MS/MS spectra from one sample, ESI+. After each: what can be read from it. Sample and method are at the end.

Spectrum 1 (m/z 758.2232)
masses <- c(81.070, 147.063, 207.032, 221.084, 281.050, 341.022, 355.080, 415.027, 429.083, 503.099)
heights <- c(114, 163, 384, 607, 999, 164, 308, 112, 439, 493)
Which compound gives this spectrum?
Small ions: 81.070 C6H9+. Observed at 417 s.

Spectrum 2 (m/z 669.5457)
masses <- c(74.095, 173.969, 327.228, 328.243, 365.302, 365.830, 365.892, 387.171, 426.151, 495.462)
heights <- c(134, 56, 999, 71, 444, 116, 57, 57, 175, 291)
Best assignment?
Best ion formula, uncertain: C43H73O5+. Some main peaks are unassigned, so the spectrum may be mixed. Observed at 419 s.

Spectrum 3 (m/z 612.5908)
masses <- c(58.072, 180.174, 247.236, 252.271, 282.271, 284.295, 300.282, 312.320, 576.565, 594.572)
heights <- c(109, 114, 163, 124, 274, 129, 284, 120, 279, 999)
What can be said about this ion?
Best ion formula, uncertain: C38H78NO4+. Observed at 404 s.

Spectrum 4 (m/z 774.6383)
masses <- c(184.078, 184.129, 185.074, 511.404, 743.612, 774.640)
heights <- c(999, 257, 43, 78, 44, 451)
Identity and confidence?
The ion is C44H89NO7P+. Some main peaks are unassigned, so the spectrum may be mixed. Observed at 399 s.

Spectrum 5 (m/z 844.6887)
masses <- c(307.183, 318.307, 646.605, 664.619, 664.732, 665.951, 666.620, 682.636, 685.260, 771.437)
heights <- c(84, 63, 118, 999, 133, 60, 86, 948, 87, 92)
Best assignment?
Probably HexCer 42:1;O4, C48H93NO10, as [M+H]+. Confidence 0.90. Observed at 400 s.
Peak formulas, by exact mass: 682.636: C42H84NO5+; 666.620: C45H80NO2+; 664.619: C42H82NO4+; 646.605: C46H78O+•

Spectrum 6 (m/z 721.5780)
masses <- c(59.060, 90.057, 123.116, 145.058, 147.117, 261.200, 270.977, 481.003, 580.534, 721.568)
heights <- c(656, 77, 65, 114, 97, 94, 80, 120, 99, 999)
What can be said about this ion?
Small ions: 147.117 C11H15+, 123.116 C9H15+, 59.060 C2H7N2+. Observed at 401 s.

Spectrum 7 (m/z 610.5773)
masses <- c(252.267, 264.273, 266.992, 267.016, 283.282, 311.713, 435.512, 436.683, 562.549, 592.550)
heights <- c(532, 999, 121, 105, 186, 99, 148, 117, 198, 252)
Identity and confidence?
The ion is C38H76NO4+. Some main peaks are unassigned, so the spectrum may be mixed. Observed at 410 s.

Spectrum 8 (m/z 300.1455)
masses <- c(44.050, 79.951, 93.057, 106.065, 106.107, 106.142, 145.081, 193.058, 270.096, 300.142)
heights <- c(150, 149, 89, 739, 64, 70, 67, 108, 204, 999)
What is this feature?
Small ions: 106.065 C7H8N+, 44.050 C2H6N+. Tentative formulas, best first: C14H22NO6+ (score 0.35, explains 49%). Observed at 402 s.

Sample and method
Source: Canis lupus familiaris
This injection: method: LC-QTOF CSH column, positive mode, MS/MS; material: colon contents (pooled)
Project: Metabolomics Workbench ST000328 - GNPS - Primary metabolites at different points along dog gastrointestinal tract (CSH chromatography)
Tags: Metabolomics Workbench, ST000328, Metabolomics
